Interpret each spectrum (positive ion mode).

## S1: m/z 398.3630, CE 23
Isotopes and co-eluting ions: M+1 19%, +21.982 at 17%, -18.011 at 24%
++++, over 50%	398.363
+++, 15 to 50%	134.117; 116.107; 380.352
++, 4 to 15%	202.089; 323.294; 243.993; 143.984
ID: A weak lead: FA 18:1 amide of diisopropanolamine, C24H47NO3, [M+H]+. Confidence 0.62. tR 291 s.
Assigned peaks: 116.107: C6H14NO+; 134.117: C6H16NO2+; 323.294: C21H39O2+ loss of C3H9NO; 380.352: C24H46NO2+ loss of H2O; 398.363: C24H48NO3+ precursor

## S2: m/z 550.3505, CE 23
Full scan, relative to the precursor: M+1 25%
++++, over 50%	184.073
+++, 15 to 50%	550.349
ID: A weak lead: PC 19:1, C27H52NO8P, [M+H]+. Confidence 0.67. tR 291 s.
Assigned peaks: 184.073: C5H15NO4P+; 550.349: C27H53NO8P+ precursor

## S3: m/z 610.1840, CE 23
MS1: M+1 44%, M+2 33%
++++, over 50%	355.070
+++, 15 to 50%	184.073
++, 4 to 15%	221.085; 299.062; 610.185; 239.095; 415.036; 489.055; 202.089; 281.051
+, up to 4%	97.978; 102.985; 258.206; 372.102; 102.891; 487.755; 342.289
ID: Reads as siloxane background ion. Confidence 0.95. tR 292 s.

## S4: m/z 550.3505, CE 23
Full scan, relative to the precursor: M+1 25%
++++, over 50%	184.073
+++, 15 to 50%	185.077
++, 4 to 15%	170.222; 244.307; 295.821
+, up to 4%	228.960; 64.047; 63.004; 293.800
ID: A weak lead: PC 19:1, C27H52NO8P, [M+H]+. A better scan would help confirm this. Confidence 0.67. tR 292 s.
Assigned peaks: 184.073: C5H15NO4P+

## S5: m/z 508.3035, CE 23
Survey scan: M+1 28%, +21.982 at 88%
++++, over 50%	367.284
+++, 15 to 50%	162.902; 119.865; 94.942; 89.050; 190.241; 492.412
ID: Tentative composition C24H47NO8P+. tR 292 s.

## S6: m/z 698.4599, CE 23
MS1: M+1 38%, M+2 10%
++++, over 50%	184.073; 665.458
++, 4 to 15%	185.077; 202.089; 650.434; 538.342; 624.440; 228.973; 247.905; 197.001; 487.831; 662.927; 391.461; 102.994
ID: Tentative composition C34H69NO11P+. Another ion of the same compound would help confirm this. Confidence 0.64. tR 292 s.
Assigned peaks: 184.073: C5H15NO4P+

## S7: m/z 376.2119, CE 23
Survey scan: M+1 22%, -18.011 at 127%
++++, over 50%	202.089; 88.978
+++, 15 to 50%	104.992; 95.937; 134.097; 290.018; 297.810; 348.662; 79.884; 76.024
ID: Tentative composition C21H30NO5+. A better scan would help confirm this. Much of the strong signal is not assigned to this ion. tR 293 s.

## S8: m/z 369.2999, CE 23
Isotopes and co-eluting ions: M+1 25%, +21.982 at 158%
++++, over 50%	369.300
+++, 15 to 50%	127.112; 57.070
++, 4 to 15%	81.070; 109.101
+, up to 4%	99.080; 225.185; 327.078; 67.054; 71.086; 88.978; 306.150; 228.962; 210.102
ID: Tentative composition C22H41O4+. tR 293 s.
Assigned peaks: 57.070: C4H9+; 67.054: C5H7+; 81.070: C6H9+; 99.080: C6H11O+; 109.101: C8H13+; 127.112: C8H15O+; 225.185: C14H25O2+; 369.300: C22H41O4+ precursor

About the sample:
Sample origin: Homo sapiens
Instrument: Thermo Orbitrap Exploris 240
Sample: time: 72 hours post infection; material: cultured fibroblast cells; treatment: mock infection; strain: HFF-hTERT fibroblasts; infection status: Uninfected
Project: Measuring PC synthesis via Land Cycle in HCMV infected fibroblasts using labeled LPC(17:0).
